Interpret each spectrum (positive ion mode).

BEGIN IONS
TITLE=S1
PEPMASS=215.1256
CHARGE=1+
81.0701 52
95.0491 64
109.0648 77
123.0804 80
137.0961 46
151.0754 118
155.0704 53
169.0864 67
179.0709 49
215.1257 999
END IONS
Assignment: Tentative composition C9H20NaO4+. This ion alone may not settle the call. RT 3.3 min.

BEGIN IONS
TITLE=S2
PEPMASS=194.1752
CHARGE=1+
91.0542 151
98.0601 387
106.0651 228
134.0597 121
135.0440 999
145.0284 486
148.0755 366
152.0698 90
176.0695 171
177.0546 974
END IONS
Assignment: Unknown. RT 3.6 min.

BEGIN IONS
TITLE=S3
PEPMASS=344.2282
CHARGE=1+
87.0442 31
89.0598 999 C4H9O2+ (piece *CCOCCO)
133.0859 749
177.1122 197 C8H17O4+ (piece *CCOCCOCCOCCO)
221.1384 30
239.1487 35
283.1752 38
327.2014 399 C14H31O8+ loss of NH3
END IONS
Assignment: Likely heptaethylene glycol, OCCOCCOCCOCCOCCOCCOCCO (C14H30O8, [M+NH4]+). (p = 0.80). RT 3.3 min.
Candidates for C14H30O8 [M+NH4]+, with the chance of each: heptaethylene glycol, OCCOCCOCCOCCOCCOCCOCCO: 0.80; other: 0.20

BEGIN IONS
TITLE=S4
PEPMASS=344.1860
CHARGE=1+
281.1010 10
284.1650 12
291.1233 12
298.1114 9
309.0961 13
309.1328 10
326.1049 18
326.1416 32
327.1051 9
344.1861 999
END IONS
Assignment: Tentative composition C20H26NO4+. RT 3.6 min.

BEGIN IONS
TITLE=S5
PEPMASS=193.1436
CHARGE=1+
105.0699 999 C8H9+ loss of CH12O4
117.0910 193 C6H13O2+ loss of C3H8O2
122.0964 502
133.0650 42
133.1010 46
147.0549 47
147.0805 77
164.1069 145
175.0883 54
176.1070 399
END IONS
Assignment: C9H21O4+; most likely C9H20O4 as [M+H]+. No structure assigned. (p = 0.79). RT 3.5 min.

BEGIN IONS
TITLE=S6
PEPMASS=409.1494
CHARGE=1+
215.1064 201 C14H15O2+ loss of C6H10O7
239.1071 182 C16H15O2+ loss of C4H10O7
285.1125 226 C17H17O4+ loss of C3H8O5
327.1237 274
345.1354 314
363.1448 198 C19H23O7+ loss of CH2O2
373.1288 355 C20H21O7+ loss of 2 H2O
391.1416 588
392.1335 243
409.1505 999 C20H25O9+ precursor
END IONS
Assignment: Composition C20H25O9+; not identified further. (p = 1.00). RT 3.7 min.

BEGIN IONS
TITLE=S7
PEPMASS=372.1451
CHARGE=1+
291.1224 53 C16H19O5+ loss of C4H3NO
309.1334 48
312.1230 88 C18H18NO4+ loss of C2H4O2
319.1176 68 C17H19O6+ loss of C3H3N
336.1210 65
337.0905 41
337.1279 92
354.1362 114
355.1397 66
372.1450 999 C20H22NO6+ precursor
END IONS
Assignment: C20H22NO6+; most likely C20H21NO6 as [M+H]+. No structure assigned. (p = 0.81). RT 3.8 min.

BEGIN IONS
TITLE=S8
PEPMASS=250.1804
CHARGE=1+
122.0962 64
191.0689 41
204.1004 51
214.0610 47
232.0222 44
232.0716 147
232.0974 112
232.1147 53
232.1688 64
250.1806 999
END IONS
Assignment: Tentative composition C15H24NO2+. This scan alone may not settle the call. RT 3.4 min.

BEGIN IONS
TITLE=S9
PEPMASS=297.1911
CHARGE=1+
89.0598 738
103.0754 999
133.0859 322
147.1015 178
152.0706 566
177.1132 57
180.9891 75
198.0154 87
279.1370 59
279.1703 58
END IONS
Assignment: Fragments with one fitting formula: 152.0706 C8H10NO2+, 147.1015 C7H15O3+, 103.0754 C5H11O2+, 89.0598 C4H9O2+. Possible markers: 89.0598 (polyethylene glycol unit). RT 3.7 min.

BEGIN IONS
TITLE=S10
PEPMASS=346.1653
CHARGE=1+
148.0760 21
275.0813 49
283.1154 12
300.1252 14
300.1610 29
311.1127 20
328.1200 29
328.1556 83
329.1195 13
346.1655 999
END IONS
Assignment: Mass differences fit H2O to 328.1556. RT 3.8 min.

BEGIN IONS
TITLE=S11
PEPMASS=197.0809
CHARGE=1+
95.0492 45 C6H7O+ loss of C4H6O3
107.0855 33
125.0597 257 C7H9O2+ loss of C3H4O2
133.1011 34
135.1169 36
151.0390 999 C8H7O3+ loss of C2H6O
151.0751 76 C9H11O2+ loss of CH2O2
179.0703 344 C10H11O3+ loss of H2O
179.1062 83
197.0822 147 C10H13O4+ precursor
END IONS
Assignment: Tentatively beta-Hydroxypropiovanillone, COc1cc(C(=O)CCO)ccc1O (C10H12O4, [M+H]+). (p = 0.58). RT 3.6 min.
Candidates for C10H12O4 [M+H]+, with the chance of each: beta-Hydroxypropiovanillone, COc1cc(C(=O)CCO)ccc1O: 0.58; 3-hydroxy-1-(3-hydroxy-4-methoxyphenyl)propan-1-one, COc1ccc(C(=O)CCO)cc1O: 0.03; other: 0.39

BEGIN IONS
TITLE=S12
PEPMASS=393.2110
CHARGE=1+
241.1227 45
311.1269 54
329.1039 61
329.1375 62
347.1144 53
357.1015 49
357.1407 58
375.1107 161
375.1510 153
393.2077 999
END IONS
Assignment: Tentative composition C16H34NaO9+. This ion alone may not settle the call. RT 3.7 min.

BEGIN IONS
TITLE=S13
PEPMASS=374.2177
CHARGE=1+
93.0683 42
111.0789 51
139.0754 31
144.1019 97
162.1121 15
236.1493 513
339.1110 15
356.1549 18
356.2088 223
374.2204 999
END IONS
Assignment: Fragments with one fitting formula: 144.1019 C7H14NO2+, 139.0754 C8H11O2+. RT 3.8 min.

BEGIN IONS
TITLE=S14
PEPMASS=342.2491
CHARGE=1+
86.0968 53
87.0441 156 C4H7O2+
89.0597 621 C4H9O2+
133.0858 482
177.1123 87 C8H17O4+ loss of C7H19NO3
239.1489 999 C10H23O6+ loss of C5H13NO
261.1116 60
289.1074 56
307.1182 120
325.1270 79
END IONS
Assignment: C15H36NO7+; most likely C15H32O7 as [M+NH4]+. No structure assigned. (p = 0.77). RT 3.7 min.

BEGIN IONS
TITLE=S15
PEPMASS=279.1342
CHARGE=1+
147.0917 999 C9H11N2+ (piece *n1cnc2cc(C)c(C)cc21)
149.0234 101 C8H5O3+ loss of C6H14N2O
230.0811 30
247.0718 31
247.1085 29
248.0916 115 C13H14NO4+ loss of CH5N
261.0862 47
261.1235 71 C14H17N2O3+ loss of H2O
261.1607 36
279.1354 460 C14H19N2O4+ precursor
END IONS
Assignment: Likely alpha-ribazole, Cc1cc2ncn(C3OC(CO)C(O)C3O)c2cc1C (C14H18N2O4, [M+H]+). Class: Nucleoside and nucleotide analogues. (p = 0.78). RT 3.4 min.
Candidates for C14H18N2O4 [M+H]+, with the chance of each: alpha-ribazole, Cc1cc2ncn(C3OC(CO)C(O)C3O)c2cc1C: 0.78; other: 0.22

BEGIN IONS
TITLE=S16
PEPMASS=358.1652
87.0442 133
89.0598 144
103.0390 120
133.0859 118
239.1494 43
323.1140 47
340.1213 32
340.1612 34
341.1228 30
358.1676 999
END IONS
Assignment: Ranked ion formulas (unconfirmed): C20H24NO5+, score 0.69. Under C20H24NO5+: assigned ions: 103.0390 C4H7O3+, 87.0442 C4H7O2+. RT 3.3 min.

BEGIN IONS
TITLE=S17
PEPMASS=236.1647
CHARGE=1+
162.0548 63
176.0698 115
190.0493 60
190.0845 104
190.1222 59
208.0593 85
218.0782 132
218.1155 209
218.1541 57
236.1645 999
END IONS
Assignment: Tentative composition C14H22NO2+. RT 3.5 min.

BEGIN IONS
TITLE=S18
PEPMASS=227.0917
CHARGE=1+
95.0492 41 C6H7O+ loss of C5H8O4
123.0441 100 C7H7O2+ loss of C4H8O3
140.0467 461 C7H8O3+•
155.0703 808 C8H11O3+ loss of C3H4O2
167.0701 31
171.0652 31
173.0810 28
181.0495 999 C9H9O4+ loss of C2H6O
209.0808 289 C11H13O4+ loss of H2O
227.0908 190 C11H15O5+ precursor
END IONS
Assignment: Tentatively COc1cc(C(=O)CCO)cc(OC)c1O or a related isomer (C11H14O5, [M+H]+). (p = 0.50). RT 3.8 min.
Candidates for C11H14O5 [M+H]+, with the chance of each: COc1cc(C(=O)CCO)cc(OC)c1O: 0.40; other: 0.60

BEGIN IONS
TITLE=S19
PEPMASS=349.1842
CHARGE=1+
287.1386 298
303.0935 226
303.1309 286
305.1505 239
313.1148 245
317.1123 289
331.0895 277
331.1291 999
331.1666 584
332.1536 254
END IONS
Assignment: Not annotated. RT 3.4 min.

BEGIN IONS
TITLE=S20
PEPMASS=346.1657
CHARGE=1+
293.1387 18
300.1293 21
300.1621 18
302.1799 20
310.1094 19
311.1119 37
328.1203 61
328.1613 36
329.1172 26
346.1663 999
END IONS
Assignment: No annotation. RT 3.4 min.

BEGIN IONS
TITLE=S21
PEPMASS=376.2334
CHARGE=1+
81.0701 25
95.0856 64 C7H11+
123.0805 27
144.1020 102 C7H14NO2+
236.1495 999 C10H22NO5+ loss of C8H12O2
340.2121 193 C18H30NO5+ loss of 2 H2O
358.1334 24
358.1756 24
358.2227 630 C18H32NO6+ loss of H2O
376.2343 912 C18H34NO7+ precursor
END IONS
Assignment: Tentatively the lipid LDGTS 8:1;O (C18H33NO7, [M+H]+). (p = 0.66). RT 3.6 min.

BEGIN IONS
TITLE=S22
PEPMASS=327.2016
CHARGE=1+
89.0599 999 C4H9O2+
133.0858 569
175.0752 186 C11H11O2+ loss of C3H20O6
203.0700 231
263.0912 324
281.1013 195
283.1133 194
283.1475 200
309.0881 339
309.1260 308
END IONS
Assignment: Tentatively heptaethylene glycol, OCCOCCOCCOCCOCCOCCOCCO (C14H30O8, [M+H]+). (p = 0.61). RT 3.4 min.
Candidates for C14H30O8 [M+H]+, with the chance of each: heptaethylene glycol, OCCOCCOCCOCCOCCOCCOCCO: 0.61; CCOC(O)COCCOCCOCCOCCOCCO: 0.05; other: 0.34

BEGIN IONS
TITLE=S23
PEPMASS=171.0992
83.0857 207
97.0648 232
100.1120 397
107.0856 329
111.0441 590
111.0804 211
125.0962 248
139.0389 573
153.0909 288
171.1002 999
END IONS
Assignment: Composition C7H16NaO3+; not identified further. This ion alone may not settle the call. RT 3.7 min.

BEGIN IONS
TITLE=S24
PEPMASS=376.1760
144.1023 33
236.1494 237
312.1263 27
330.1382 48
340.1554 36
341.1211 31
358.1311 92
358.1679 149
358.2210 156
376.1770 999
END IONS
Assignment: Mass differences fit 2 H2O to 340.1554. Fragments with one fitting formula: 144.1023 C7H14NO2+. RT 3.7 min.

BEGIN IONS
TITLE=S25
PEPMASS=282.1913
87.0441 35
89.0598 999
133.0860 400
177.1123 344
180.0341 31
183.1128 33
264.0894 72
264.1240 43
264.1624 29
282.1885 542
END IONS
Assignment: Ranked ion formulas (unconfirmed): C12H28NO6+, score 0.73. Under C12H28NO6+: assigned ions: 177.1123 C8H17O4+, 89.0598 C4H9O2+. RT 3.6 min.

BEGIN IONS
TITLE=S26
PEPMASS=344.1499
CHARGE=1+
200.1066 65 C13H14NO+ loss of C6H8O4
228.1020 213 C14H14NO2+ loss of C5H8O3
291.1236 31
298.1094 27
298.1449 63
309.0970 32
309.1329 39
326.1390 999 C19H20NO4+ loss of H2O
327.1041 26
344.1505 931 C19H22NO5+ precursor
END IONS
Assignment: Tentative composition C19H22NO5+. (p = 0.53). RT 3.8 min.

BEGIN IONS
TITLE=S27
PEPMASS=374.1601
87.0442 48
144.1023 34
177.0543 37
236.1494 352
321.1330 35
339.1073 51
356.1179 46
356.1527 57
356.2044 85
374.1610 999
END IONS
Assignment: Tentative composition C20H24NO6+. This scan alone may not settle the call. RT 3.6 min.

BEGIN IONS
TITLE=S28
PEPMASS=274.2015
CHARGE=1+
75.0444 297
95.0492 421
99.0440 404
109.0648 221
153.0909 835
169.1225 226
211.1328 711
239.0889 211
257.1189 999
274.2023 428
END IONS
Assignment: Tentative composition C14H28NO4+. This scan alone may not settle the call. RT 3.6 min.

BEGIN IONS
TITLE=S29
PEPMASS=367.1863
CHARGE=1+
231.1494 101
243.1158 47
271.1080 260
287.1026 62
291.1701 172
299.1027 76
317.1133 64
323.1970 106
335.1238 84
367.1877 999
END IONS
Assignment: Ranked ion formulas (unconfirmed): C18H27N2O6+, score 0.28. Mass differences fit CO2 to 323.1970. RT 3.4 min.

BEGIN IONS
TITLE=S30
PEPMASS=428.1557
329.1015 340 C18H17O6+ loss of CH9NO4
329.1387 387
347.1124 649 C18H19O7+ loss of CH7NO3
347.1500 446
365.1229 645 C18H21O8+ loss of CH5NO2
375.1066 441 C19H19O8+ loss of 2 H2O + NH3
375.1442 637
393.1174 999 C19H21O9+ loss of H2O + NH3
393.1562 740
411.1209 473
END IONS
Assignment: C19H26NO10+; most likely C19H22O10 as [M+NH4]+. No structure assigned. (p = 0.87). RT 3.9 min.

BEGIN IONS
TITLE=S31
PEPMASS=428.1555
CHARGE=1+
319.1167 268 C17H19O6+ loss of C2H7NO4
329.1018 317 C18H17O6+ loss of CH9NO4
347.1132 704 C18H19O7+ loss of CH7NO3
365.1229 703 C18H21O8+ loss of CH5NO2
375.1065 549 C19H19O8+ loss of 2 H2O + NH3
375.1455 507
393.1153 999
393.1566 368
410.1406 294
411.1266 702
END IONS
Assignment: C19H26NO10+; most likely C19H22O10 as [M+NH4]+. No structure assigned. (p = 0.87). RT 3.3 min.

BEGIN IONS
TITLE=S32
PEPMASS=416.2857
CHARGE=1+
87.0442 47 C4H7O2+
89.0598 999 C4H9O2+
133.0860 867
177.1122 319 C8H17O4+
221.1381 51 C10H21O5+ loss of C8H21NO4
283.1748 66 C12H27O7+ loss of C6H15NO2
327.2007 54 C14H31O8+ loss of C4H11NO
371.2278 586 C16H35O9+ loss of C2H7N
381.1132 63
416.2858 117 C18H42NO9+ precursor
END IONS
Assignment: C18H42NO9+; most likely C18H38O9 as [M+NH4]+. No structure assigned. (p = 0.82). RT 3.6 min.
Candidates for C18H38O9 [M+NH4]+, with the chance of each: 3,6,9,12,15,18,21,24-octaoxahexacosan-1-ol, CCOCCOCCOCCOCCOCCOCCOCCOCCO: 0.41; other: 0.59

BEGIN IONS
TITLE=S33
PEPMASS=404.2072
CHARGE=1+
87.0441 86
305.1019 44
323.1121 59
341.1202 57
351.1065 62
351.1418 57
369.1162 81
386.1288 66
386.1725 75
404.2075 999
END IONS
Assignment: Tentative composition C22H30NO6+. RT 3.5 min.

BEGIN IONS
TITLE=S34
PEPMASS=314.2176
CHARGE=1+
89.0598 651 C4H9O2+
103.0754 999 C5H11O2+ (piece *CCOCCOC)
133.0859 464
147.1015 310 C7H15O3+ (piece *CCOCCOCCOC)
177.1122 123
209.1385 26
253.1646 33
297.1909 501 C13H29O7+ loss of NH3
END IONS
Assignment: Likely hexaethylene glycol monomethyl ether, COCCOCCOCCOCCOCCOCCO (C13H28O7, [M+NH4]+). Class: Organooxygen compounds. (p = 0.80). RT 3.7 min.
Candidates for C13H28O7 [M+NH4]+, with the chance of each: hexaethylene glycol monomethyl ether, COCCOCCOCCOCCOCCOCCO: 0.80; other: 0.20

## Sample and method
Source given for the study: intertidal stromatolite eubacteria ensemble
MS platform: Q Exactive
Method: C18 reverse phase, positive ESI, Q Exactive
Material: pool water (dissolved organic matter)
Site: S4
Setting: stromatolite barrage pool
Data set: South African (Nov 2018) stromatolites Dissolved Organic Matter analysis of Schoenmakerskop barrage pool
